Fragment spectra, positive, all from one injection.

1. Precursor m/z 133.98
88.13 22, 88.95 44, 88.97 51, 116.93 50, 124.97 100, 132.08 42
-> Reads as inorganic or metal-containing ion. (p = 0.65). Eluted at 24.2 min.

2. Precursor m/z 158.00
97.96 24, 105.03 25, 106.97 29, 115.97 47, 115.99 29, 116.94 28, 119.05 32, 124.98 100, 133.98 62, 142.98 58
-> Reads as inorganic or metal-containing ion. (p = 0.65). Eluted at 24.4 min.

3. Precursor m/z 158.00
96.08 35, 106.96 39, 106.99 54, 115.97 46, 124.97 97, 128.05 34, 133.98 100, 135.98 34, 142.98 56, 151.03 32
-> Reads as inorganic or metal-containing ion. (p = 0.80). Eluted at 23.6 min.

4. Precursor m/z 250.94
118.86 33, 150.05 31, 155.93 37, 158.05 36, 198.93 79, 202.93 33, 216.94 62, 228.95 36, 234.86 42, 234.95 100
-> Reads as inorganic or metal-containing ion. (p = 0.65). Eluted at 23.9 min.

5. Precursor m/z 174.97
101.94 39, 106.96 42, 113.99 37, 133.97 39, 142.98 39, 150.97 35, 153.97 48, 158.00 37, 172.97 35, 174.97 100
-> Reads as inorganic or metal-containing ion. (p = 0.65). Eluted at 24.4 min.

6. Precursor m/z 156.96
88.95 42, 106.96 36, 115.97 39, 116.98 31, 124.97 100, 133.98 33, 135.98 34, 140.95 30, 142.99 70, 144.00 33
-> Reads as inorganic or metal-containing ion. (p = 0.65). Eluted at 23.7 min.

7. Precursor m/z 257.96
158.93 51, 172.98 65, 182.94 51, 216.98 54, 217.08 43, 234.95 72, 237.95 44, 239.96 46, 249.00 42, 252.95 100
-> Reads as inorganic or metal-containing ion. (p = 0.65). Eluted at 23.1 min.

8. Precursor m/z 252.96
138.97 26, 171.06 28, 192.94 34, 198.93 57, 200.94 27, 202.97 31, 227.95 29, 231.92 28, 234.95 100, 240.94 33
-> Reads as inorganic or metal-containing ion. (p = 0.65). Eluted at 24.0 min.

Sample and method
Sample origin: Mus musculus
Mass spectrometer: maXis
Study design: Mass spectrometry of mouse samples from a maternal immune stimulation model of autism. Samples cover feces, intestine, cecum, brain and serum, plus plant feed and control runs.
Material: brain
Title: Autism MIA mouse model 20140808
